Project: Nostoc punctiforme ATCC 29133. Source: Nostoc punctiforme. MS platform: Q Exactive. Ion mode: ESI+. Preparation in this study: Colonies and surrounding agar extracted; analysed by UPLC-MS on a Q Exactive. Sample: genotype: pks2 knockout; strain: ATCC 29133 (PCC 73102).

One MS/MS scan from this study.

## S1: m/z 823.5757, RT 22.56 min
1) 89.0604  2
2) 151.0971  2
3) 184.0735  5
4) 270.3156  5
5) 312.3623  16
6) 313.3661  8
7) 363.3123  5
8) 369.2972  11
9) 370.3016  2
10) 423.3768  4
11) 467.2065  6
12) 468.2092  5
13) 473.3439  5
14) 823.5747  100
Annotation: Small ions: 151.0971 C6H15O4+, 89.0604 C4H9O2+. No confident formula. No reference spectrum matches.
